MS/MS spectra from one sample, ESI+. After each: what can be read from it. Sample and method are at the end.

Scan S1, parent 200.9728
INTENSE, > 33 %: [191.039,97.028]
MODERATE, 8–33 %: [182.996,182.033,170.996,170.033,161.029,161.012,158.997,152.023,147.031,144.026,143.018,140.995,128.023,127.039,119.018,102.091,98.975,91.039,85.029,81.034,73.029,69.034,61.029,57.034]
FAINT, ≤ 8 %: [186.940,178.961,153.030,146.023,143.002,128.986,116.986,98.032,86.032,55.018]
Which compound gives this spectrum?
Formula: undetermined. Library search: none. Retention 0.2 min.

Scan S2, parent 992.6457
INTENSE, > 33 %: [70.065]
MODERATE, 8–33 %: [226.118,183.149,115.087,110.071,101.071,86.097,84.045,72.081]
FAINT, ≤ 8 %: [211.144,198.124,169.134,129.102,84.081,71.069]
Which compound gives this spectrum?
Small ions: 86.097 C5H12N+, 84.045 C4H6NO+, 70.065 C4H8N+. Formula: undetermined. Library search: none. Retention 4.3 min.

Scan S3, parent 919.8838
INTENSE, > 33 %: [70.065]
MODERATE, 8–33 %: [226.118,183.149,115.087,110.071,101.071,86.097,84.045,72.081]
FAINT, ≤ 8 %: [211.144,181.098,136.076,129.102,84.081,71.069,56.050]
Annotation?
Small ions: 86.097 C5H12N+, 84.045 C4H6NO+, 70.065 C4H8N+. Formula: undetermined. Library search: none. Retention 4.7 min.

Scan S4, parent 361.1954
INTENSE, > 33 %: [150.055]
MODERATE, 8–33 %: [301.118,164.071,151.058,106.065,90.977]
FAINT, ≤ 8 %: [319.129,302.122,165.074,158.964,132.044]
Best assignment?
C19H26N3O4+; most likely C19H22N2O4 as [M+NH4]+. No structure assigned. Class: Benzene and substituted derivatives. What was isolated is the M+1 isotope of that ion. Confidence 0.89. Retention 4.7 min.

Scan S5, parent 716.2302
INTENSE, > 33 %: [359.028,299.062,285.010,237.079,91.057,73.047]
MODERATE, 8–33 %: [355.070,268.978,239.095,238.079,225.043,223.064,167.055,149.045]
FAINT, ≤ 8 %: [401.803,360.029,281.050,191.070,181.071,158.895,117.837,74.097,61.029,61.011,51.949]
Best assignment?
Reads as siloxane background ion. Confidence 0.95. Retention 7.4 min.

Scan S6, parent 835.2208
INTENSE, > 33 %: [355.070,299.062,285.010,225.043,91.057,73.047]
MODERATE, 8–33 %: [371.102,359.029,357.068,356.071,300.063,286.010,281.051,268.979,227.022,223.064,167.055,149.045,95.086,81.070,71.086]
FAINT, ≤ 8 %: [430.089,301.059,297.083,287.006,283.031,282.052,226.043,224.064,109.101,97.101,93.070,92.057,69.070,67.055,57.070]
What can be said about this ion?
Small ions: 95.086 C7H11+, 81.070 C6H9+, 71.086 C5H11+. Formula: undetermined. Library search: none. Retention 7.9 min.

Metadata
Source: Homo sapiens
Mass spectrometer: Q Exactive
Study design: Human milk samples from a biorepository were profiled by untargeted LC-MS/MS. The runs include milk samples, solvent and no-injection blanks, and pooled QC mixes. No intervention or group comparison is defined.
Sample metadata: material: human milk
